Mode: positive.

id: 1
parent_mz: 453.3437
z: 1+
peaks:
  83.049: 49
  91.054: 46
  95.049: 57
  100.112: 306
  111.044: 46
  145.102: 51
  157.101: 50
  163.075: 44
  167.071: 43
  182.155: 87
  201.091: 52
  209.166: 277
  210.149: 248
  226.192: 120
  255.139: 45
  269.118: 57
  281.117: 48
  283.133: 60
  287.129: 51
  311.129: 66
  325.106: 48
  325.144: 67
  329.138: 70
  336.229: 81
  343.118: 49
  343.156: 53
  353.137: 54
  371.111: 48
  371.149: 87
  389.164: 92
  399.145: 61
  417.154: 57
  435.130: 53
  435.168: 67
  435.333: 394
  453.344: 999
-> Tentative composition C24H45N4O4+. Observed at 5.0 min.
Peak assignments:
  453.344 = precursor
  435.333 = C24H43N4O3+ loss of H2O
  336.229 = C18H30N3O3+
  226.192 = C12H24N3O+
  210.149 = C12H20NO2+
  209.166 = C12H21N2O+
  201.091 = C13H13O2+
  182.155 = C11H20NO+
  167.071 = C9H11O3+
  163.075 = C10H11O2+
  157.101 = C12H13+
  145.102 = C11H13+
  111.044 = C6H7O2+
  100.112 = C6H14N+
  95.049 = C6H7O+
  91.054 = C7H7+
  83.049 = C5H7O+

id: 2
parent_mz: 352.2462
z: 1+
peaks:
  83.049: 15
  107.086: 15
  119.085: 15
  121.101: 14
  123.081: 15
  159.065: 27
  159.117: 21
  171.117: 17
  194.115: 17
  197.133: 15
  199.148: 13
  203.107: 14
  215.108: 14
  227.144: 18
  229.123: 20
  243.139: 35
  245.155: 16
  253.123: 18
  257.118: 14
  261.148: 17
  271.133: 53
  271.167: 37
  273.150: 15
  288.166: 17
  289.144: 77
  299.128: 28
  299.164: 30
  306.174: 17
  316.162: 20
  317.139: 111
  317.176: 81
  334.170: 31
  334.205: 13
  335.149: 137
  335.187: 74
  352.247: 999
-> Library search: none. Formula: undetermined. Small ions: 159.065 C7H11O4+, 123.081 C8H11O+, 121.101 C9H13+, 119.085 C9H11+, 107.086 C8H11+, 83.049 C5H7O+. Observed at 6.9 min.

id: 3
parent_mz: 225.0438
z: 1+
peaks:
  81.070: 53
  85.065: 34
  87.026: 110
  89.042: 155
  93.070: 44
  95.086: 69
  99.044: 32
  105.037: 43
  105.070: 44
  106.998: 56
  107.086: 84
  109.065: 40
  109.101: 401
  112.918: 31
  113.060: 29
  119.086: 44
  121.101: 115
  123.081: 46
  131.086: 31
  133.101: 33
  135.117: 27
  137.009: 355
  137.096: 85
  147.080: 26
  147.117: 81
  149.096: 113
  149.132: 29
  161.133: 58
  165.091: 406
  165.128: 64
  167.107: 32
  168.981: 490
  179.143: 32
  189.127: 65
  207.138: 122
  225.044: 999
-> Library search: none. Formula: undetermined. Mass differences fit C4H8 to 168.981. Small ions: 113.060 C6H9O2+, 109.065 C7H9O+, 105.070 C8H9+, 99.044 C5H7O2+, 93.070 C7H9+, 85.065 C5H9O+, 81.070 C6H9+. Observed at 7.6 min.

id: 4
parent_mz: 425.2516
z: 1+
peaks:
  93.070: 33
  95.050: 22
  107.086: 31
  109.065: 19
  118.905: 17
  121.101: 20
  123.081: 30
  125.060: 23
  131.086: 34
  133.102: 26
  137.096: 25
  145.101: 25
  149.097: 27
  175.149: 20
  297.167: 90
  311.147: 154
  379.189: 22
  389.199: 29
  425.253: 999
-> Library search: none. Candidate ion formulas, none certain: C21H38NaO7+ 0.48. Small ions: 145.101 C11H13+, 137.096 C9H13O+, 133.102 C10H13+, 131.086 C10H11+, 125.060 C7H9O2+, 123.081 C8H11O+, 121.101 C9H13+, 109.065 C7H9O+, 107.086 C8H11+, 95.050 C6H7O+, 93.070 C7H9+. Observed at 9.2 min.

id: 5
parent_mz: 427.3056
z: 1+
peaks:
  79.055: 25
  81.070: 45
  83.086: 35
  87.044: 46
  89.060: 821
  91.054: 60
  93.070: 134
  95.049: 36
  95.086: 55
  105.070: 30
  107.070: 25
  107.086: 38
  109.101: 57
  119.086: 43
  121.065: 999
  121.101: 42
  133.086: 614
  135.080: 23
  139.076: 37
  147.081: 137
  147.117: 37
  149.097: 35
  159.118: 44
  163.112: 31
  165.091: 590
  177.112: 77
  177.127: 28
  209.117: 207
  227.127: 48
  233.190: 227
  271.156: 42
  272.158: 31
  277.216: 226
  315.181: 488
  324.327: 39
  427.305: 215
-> [M+H]+ of C24H42O6, probably CC(C)(C)CC(C)(C)c1ccc(OCCOCCOCCOCCOCCO)cc1. Observed at 10.7 min.
Peak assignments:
  427.305 = precursor
  315.181 = C16H27O6+ from *c1ccc(OCCOCCOCCOCCOCCO)cc1
  277.216 = C18H29O2+ from *CCOCCOc1ccc(C(C)(C)CC(C)(C)C)cc1
  233.190 = C16H25O+ from *CCOc1ccc(C(C)(C)CC(C)(C)C)cc1
  227.127 = C12H19O4+
  209.117 = C12H17O3+
  165.091 = C10H13O2+
  159.118 = C12H15+
  147.081 = C10H11O+
  121.101 = C9H13+
  121.065 = C8H9O+
  119.086 = C9H11+
  109.101 = C8H13+
  95.086 = C7H11+
  93.070 = C7H9+
  91.054 = C7H7+
  87.044 = C4H7O2+
  81.070 = C6H9+
Structure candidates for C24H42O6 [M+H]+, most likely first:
  CC(C)(C)CC(C)(C)c1ccc(OCCOCCOCCOCCOCCO)cc1 (0.71)
  something else (0.29)

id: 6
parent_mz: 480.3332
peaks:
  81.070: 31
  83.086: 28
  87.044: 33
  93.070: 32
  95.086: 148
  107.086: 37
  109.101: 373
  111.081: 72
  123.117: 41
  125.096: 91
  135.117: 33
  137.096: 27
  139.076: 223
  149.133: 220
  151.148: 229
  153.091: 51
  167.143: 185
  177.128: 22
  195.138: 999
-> Tentative composition C27H46NO6+. Observed at 11.3 min.
Peak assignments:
  195.138 = C12H19O2+
  167.143 = C11H19O+
  153.091 = C9H13O2+
  151.148 = C11H19+
  149.133 = C11H17+
  139.076 = C8H11O2+
  125.096 = C8H13O+
  123.117 = C9H15+
  111.081 = C7H11O+
  109.101 = C8H13+
  95.086 = C7H11+

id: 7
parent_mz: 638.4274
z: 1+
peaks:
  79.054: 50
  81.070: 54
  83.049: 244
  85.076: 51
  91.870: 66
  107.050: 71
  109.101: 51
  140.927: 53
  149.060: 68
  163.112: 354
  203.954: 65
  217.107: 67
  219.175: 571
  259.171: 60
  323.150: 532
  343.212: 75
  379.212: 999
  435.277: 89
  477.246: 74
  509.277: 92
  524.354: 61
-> Ion C35H60NO9+, likely [M+NH4]+ of C35H56O9; structure open. Observed at 11.4 min.
Peak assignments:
  509.277 = C27H41O9+
  379.212 = C21H31O6+
  343.212 = C18H31O6+
  323.150 = C17H23O6+
  259.171 = C17H23O2+
  219.175 = C15H23O+
  217.107 = C10H17O5+
  163.112 = C11H15O+
  149.060 = C9H9O2+
  109.101 = C8H13+
  107.050 = C7H7O+
  83.049 = C5H7O+
  81.070 = C6H9+
  79.054 = C6H7+

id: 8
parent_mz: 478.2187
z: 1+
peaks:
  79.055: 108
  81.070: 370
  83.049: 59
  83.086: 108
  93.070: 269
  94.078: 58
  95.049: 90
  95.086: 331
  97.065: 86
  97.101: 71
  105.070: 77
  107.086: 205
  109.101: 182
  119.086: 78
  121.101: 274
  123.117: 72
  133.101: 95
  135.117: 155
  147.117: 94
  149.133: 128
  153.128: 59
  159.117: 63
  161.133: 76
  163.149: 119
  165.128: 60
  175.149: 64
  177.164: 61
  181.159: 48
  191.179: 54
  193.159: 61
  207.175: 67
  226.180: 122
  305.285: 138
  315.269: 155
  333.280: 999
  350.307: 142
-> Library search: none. Formula: undetermined. Small ions: 165.128 C11H17O+, 161.133 C12H17+, 159.117 C12H15+, 153.128 C10H17O+, 149.133 C11H17+, 147.117 C11H15+, 135.117 C10H15+, 133.101 C10H13+, 123.117 C9H15+, 121.101 C9H13+, 119.086 C9H11+, 109.101 C8H13+, 107.086 C8H11+, 105.070 C8H9+, 97.101 C7H13+, 97.065 C6H9O+, 95.086 C7H11+, 95.049 C6H7O+, 93.070 C7H9+, 83.086 C6H11+, 83.049 C5H7O+, 81.070 C6H9+, 79.055 C6H7+. Observed at 11.4 min.

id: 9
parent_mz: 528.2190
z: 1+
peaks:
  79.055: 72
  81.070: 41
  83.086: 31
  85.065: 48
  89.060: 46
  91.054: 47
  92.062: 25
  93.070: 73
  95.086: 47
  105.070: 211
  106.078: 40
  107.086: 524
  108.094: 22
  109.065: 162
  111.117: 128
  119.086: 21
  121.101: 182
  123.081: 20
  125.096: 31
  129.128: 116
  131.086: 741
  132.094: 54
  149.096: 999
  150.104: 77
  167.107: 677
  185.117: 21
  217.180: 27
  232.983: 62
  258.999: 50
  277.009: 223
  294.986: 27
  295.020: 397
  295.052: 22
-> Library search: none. Candidate ion formulas, none certain: C23H34N3O11+ 0.56. Top candidate: [M+H]+ of C23H33N3O11. Under C23H34N3O11+: fragment formulas: 295.020 C11H7N2O8+, 167.107 C10H15O2+, 149.096 C10H13O+, 131.086 C10H11+, 129.128 C8H17O+, 121.101 C9H13+, 111.117 C8H15+, 109.065 C7H9O+, 107.086 C8H11+, 105.070 C8H9+, 95.086 C7H11+, 93.070 C7H9+, 91.054 C7H7+, 89.060 C4H9O2+, 85.065 C5H9O+, 81.070 C6H9+, 79.055 C6H7+. Observed at 11.5 min.

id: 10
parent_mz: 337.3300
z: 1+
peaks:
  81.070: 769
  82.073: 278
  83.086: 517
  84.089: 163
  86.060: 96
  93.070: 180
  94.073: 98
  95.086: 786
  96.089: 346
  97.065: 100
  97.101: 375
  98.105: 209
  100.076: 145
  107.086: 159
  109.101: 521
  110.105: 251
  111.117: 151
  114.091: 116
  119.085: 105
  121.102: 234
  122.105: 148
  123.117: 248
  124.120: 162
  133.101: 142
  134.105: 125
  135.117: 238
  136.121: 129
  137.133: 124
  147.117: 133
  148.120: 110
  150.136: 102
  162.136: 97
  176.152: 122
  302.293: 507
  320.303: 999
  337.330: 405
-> Ion formula C22H42NO+; adduct and structure open. The selected precursor is its M+1 isotope peak. Observed at 12.2 min.

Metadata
Source given for the study: environmental samples
Acquired on: Q Exactive
Run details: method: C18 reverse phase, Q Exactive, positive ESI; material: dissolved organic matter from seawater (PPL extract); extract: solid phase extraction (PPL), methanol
Data set: Lab ETNP 2017 and 2018
Tags: DOM, marine metabolomes
Repository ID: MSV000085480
